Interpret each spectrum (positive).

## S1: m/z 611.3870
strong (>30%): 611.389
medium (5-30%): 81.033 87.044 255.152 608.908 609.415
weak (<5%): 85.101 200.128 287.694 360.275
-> Small ions: 87.044 C4H7O2+, 85.101 C6H13+. Formula: undetermined. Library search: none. Retention 478 s.

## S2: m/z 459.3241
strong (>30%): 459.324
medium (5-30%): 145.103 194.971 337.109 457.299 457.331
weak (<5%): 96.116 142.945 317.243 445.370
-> Ion formula probably C30H44NaO2+. Another ion of the same compound would help confirm this. Retention 478 s.

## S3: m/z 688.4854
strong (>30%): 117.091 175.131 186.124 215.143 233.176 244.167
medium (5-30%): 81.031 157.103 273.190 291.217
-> Small ions: 117.091 C6H13O2+. Formula: undetermined. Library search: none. Retention 479 s.

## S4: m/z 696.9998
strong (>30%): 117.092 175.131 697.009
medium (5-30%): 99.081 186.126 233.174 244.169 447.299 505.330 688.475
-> Small ions: 117.092 C6H13O2+, 99.081 C6H11O+. Formula: undetermined. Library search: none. Retention 480 s.

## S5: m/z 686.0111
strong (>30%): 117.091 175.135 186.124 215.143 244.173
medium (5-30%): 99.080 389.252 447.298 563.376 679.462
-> Small ions: 117.091 C6H13O2+, 99.080 C6H11O+. Formula: undetermined. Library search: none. Retention 481 s.

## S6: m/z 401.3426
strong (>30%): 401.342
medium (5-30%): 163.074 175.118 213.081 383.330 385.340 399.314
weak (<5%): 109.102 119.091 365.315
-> Ion formula probably C27H45O2+. Retention 482 s.

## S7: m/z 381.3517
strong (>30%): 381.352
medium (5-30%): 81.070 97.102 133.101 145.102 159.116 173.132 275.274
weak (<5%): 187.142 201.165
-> Ion formula probably C28H45+. Retention 485 s.
Assigned peaks: 381.352 C28H45+ precursor; 275.274 C20H35+; 173.132 C13H17+; 159.116 C12H15+; 145.102 C11H13+; 133.101 C10H13+; 97.102 C7H13+; 81.070 C6H9+

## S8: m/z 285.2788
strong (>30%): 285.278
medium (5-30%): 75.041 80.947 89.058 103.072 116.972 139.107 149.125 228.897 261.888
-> Ion formula probably C18H37O2+. Retention 486 s.

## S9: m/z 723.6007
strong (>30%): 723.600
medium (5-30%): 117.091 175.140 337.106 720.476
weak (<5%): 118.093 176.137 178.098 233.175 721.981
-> Ion formula probably C44H80N2NaO4+. Another ion of the same compound would help confirm this. Retention 487 s.

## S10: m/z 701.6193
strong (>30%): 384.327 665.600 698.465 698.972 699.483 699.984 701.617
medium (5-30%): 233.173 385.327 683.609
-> Ion formula probably C44H81N2O4+. Retention 489 s.

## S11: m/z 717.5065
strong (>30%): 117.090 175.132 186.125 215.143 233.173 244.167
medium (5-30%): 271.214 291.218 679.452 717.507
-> Formula: undetermined. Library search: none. Retention 489 s.

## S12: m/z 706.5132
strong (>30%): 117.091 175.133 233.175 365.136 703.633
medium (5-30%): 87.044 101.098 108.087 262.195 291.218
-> Small ions: 117.091 C6H13O2+, 87.044 C4H7O2+. Formula: undetermined. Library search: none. Retention 492 s.

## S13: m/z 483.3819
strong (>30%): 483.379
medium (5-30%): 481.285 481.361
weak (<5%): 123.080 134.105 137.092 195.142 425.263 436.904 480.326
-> Ion formula probably C32H51O3+. This scan alone may not settle the call. Retention 493 s.

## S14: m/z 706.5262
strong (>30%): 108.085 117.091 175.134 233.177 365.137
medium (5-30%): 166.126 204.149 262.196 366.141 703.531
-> Small ions: 117.091 C6H13O2+. Formula: undetermined. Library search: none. Retention 494 s.

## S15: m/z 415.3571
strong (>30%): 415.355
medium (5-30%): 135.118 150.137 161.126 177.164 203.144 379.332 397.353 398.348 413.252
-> Ion formula probably C28H47O2+. Retention 494 s.

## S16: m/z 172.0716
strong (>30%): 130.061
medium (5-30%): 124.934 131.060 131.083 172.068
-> C6H10N3O3+; most likely C6H9N3O3 as [M+H]+. No structure assigned. This scan alone may not settle the call. Retention 495 s.
Assigned peaks: 130.061 C4H8N3O2+ (loss of C2H2O)

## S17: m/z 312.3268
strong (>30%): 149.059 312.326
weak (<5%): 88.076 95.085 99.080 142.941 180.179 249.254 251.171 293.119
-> Ion formula probably C20H42NO+. This scan alone may not settle the call. Retention 496 s.

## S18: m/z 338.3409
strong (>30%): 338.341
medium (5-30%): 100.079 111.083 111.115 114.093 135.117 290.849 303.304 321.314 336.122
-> C22H44NO+; most likely C22H43NO as [M+H]+. No structure assigned. Retention 497 s.

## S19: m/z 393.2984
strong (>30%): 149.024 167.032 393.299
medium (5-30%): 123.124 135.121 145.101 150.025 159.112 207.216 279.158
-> Ion formula probably C24H41O4+. This scan alone may not settle the call. Retention 498 s.
Assigned peaks: 279.158 C16H23O4+; 149.024 C8H5O3+; 145.101 C11H13+

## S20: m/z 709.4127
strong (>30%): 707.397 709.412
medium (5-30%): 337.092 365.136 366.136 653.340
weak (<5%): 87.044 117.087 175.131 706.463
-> Small ions: 87.044 C4H7O2+. Formula: undetermined. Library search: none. Retention 499 s.

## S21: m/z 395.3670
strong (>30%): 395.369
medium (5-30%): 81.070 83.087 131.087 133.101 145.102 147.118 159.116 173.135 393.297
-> The ion is C29H47+. This scan alone may not settle the call. Retention 499 s.

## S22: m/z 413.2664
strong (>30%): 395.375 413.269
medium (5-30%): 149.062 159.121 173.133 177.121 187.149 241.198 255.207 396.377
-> Small ions: 173.133 C13H17+. Formula: undetermined. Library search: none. Retention 499 s.

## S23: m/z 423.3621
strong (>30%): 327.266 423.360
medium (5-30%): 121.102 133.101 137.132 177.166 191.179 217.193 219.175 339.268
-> Ion formula probably C30H47O+. Retention 500 s.

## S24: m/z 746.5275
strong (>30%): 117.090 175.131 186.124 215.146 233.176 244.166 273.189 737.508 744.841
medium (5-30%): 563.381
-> Formula: undetermined. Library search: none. Retention 502 s.

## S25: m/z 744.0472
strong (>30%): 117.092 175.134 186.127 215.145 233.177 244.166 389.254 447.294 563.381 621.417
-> Small ions: 117.092 C6H13O2+. Formula: undetermined. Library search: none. Retention 504 s.

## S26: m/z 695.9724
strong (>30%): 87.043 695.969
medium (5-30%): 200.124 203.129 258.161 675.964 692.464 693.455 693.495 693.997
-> Precursor loses HF to 675.964. Small ions: 87.043 C4H7O2+. Formula: undetermined. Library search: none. Retention 504 s.

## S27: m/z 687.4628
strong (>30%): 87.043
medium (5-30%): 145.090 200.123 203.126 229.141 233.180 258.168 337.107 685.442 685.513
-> Formula: undetermined. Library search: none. Retention 506 s.

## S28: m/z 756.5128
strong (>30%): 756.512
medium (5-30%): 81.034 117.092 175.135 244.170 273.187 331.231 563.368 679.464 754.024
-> Ion formula probably C41H75NO9P+. This scan alone may not settle the call. Retention 507 s.

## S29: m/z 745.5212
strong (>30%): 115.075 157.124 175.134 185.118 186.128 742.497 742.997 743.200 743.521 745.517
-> Formula: undetermined. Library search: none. Retention 508 s.

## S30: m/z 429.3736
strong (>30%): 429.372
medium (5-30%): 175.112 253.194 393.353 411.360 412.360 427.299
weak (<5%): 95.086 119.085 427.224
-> Ion formula probably C29H49O2+. Retention 509 s.

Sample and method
Source: Homo sapiens
Mass spectrometer: maXis
Study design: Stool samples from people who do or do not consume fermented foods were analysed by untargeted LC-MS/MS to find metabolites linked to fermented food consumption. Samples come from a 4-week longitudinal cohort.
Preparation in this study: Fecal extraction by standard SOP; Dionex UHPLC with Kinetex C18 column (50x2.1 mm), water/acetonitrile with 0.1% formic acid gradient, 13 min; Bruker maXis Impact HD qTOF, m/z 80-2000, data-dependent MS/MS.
This injection: material: feces
Data set: Danone fermentation study
MassIVE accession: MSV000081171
